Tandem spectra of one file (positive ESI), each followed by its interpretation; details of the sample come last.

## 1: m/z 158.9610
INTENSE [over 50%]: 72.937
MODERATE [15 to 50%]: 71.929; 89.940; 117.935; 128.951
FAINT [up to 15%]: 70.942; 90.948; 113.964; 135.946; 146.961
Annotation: Likely inorganic or metal-containing ion. Estimated probability 0.80. It comes off at 2.5 min.

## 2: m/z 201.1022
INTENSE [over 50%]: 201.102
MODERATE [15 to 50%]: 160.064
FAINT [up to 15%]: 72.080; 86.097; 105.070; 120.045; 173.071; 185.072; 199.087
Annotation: Losses from the precursor: C2H4 to 173.071. [M+H]+ of C12H12N2O; best candidate, uncertain: O=c1c2ccccc2nc2n1CCCC2. Estimated probability 0.67. It comes off at 4.0 min.
Structure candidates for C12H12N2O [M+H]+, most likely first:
- O=c1c2ccccc2nc2n1CCCC2 0.67
- 6,7,8,9-tetrahydrophenazin-2-ol, Oc1ccc2nc3c(nc2c1)CCCC3 0.04
- Oc1cccc2nc3c(nc12)CCCC3 (in silico) 0.03
- other 0.26

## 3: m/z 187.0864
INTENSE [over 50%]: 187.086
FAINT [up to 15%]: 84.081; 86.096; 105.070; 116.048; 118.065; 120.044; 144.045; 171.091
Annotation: Ion formula C11H11N2O+; adduct and structure open. It comes off at 4.6 min.

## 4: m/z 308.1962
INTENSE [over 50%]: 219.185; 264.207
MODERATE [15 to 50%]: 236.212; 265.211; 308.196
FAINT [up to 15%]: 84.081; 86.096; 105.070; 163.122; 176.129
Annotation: Losses from the precursor: CO2 to 264.207. Ion C16H26N3O3+, likely [M+H]+ of C16H25N3O3; structure open. Estimated probability 0.75. It comes off at 5.8 min.

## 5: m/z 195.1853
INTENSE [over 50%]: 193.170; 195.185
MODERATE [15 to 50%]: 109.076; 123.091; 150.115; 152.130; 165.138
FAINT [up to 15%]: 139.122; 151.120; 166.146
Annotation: Losses from the precursor: C4H8 to 139.122. Ion formula C12H23N2+; adduct and structure open. Estimated probability 0.99. It comes off at 6.0 min.

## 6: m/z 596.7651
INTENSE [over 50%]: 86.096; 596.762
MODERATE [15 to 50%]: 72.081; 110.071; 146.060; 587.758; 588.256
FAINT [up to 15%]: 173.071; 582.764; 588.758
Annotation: Small ions: 110.071 C5H8N3+, 86.096 C5H12N+, 72.081 C4H10N+. Often a marker: 110.071 (histidine immonium), 86.096 (leucine or isoleucine immonium); isomers are possible. It comes off at 6.4 min.

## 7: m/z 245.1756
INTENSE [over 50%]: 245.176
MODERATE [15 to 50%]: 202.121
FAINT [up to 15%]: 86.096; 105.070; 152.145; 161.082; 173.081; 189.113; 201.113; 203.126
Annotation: Losses from the precursor: C4H8 to 189.113. Ion C14H21N4+, likely [M+H]+ of C14H20N4; structure open. Estimated probability 0.74. It comes off at 6.5 min.
Structure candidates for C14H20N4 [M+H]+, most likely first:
- CC(C)Cc1nc2n[nH]c(N)c2c2c1CCCC2 0.20
- other 0.80

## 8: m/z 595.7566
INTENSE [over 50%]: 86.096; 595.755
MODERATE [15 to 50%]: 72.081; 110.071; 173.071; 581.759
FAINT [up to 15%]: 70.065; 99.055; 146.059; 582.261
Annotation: Small ions: 110.071 C5H8N3+, 86.096 C5H12N+, 72.081 C4H10N+. Often a marker: 110.071 (histidine immonium), 86.096 (leucine or isoleucine immonium); isomers are possible. It comes off at 6.7 min.

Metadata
Organism or sample type: Pseudoalteromonas
MS platform: impact II
Run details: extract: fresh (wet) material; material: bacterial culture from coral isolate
